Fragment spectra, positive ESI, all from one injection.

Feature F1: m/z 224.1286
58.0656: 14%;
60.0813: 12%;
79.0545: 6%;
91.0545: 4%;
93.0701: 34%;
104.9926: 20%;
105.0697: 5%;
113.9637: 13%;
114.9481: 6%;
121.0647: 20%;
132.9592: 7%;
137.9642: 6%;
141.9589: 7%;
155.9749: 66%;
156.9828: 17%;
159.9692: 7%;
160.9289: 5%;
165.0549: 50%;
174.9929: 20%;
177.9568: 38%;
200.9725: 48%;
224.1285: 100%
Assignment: Best ion formula, uncertain: C12H18NO3+. Observed at 15 s.

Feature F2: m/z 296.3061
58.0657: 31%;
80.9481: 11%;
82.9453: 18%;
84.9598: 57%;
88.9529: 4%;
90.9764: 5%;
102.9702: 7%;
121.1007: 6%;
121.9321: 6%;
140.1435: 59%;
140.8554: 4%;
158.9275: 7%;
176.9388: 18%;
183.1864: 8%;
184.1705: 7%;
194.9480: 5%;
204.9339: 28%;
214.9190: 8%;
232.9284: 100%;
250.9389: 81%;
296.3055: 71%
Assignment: No confident match or formula. Observed at 16 s.

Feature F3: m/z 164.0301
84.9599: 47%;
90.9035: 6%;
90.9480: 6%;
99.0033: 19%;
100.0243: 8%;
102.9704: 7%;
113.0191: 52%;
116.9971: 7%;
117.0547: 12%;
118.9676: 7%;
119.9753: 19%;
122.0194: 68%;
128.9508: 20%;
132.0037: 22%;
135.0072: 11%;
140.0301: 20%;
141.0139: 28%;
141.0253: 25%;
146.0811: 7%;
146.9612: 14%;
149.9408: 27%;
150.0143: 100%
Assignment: Losses from the precursor: CH4O to 132.0037, C2H2O to 122.0194. Observed at 17 s.

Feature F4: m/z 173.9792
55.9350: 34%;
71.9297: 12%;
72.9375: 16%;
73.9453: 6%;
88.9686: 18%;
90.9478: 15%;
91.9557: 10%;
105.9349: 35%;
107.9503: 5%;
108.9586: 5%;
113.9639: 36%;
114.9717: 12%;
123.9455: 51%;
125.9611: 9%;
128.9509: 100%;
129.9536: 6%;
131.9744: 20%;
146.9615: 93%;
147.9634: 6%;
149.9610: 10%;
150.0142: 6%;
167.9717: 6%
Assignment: Reads as inorganic or metal-containing ion. Observed at 20 s.

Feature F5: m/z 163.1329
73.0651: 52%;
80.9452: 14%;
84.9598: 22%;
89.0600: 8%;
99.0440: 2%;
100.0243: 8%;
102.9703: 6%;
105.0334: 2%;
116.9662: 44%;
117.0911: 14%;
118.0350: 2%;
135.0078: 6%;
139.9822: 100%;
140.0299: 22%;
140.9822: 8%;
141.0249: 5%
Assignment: The ion is C8H19O3+. Much of the strong signal is not assigned to this ion. Observed at 170 s.

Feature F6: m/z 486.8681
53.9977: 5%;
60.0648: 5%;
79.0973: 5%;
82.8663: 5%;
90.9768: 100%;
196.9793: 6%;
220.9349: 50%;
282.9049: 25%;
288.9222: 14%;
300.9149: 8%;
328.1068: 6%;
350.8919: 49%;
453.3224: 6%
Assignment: Reads as inorganic or metal-containing ion. Observed at 253 s.

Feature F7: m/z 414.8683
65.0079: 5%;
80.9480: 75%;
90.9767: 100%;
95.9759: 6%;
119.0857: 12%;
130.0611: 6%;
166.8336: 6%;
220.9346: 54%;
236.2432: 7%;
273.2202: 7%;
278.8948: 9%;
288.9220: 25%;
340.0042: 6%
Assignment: Reads as inorganic or metal-containing ion. Observed at 344 s.

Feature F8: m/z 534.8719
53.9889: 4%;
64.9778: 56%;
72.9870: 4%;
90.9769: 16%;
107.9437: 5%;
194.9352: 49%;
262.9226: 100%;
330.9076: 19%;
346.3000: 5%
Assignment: Reads as inorganic or metal-containing ion. Observed at 347 s.

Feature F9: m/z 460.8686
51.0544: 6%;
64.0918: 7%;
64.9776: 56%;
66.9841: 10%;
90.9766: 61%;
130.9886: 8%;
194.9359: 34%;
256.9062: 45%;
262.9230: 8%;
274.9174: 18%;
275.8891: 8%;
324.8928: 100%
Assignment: Reads as inorganic or metal-containing ion. Observed at 359 s.

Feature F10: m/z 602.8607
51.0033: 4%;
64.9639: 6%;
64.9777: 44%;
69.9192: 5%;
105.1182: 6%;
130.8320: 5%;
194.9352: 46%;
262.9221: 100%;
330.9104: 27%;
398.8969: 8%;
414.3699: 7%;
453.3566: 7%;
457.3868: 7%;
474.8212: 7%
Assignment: Reads as inorganic or metal-containing ion. Observed at 371 s.

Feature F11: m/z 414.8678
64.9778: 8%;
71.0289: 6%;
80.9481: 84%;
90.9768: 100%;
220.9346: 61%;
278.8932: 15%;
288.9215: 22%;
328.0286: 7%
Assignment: Reads as inorganic or metal-containing ion. Observed at 375 s.

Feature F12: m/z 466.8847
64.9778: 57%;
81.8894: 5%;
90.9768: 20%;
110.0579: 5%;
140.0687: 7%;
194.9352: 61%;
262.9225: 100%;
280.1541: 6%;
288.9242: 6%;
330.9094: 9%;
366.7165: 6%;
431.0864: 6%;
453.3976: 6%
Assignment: Reads as inorganic or metal-containing ion. Observed at 385 s.

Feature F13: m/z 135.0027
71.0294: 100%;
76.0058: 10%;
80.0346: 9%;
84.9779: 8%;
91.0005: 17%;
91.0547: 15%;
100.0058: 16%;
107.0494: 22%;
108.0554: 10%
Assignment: Unknown. Observed at 389 s.

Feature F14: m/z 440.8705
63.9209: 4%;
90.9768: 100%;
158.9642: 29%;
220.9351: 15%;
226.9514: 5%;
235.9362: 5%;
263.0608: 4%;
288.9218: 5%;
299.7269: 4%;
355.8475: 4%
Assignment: Reads as inorganic or metal-containing ion. Observed at 411 s.

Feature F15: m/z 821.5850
57.0704: 3%;
71.0859: 2%;
85.1013: 2%;
86.0965: 36% C5H12N+;
124.9996: 5% C2H6O4P+;
146.9819: 53%;
184.0735: 100% C5H15NO4P+;
185.0766: 5%
Assignment: Best ion formula, uncertain: C46H82N2O8P+. Another ion of the same compound would help confirm this. Observed at 495 s.

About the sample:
Sample: blank or medium control
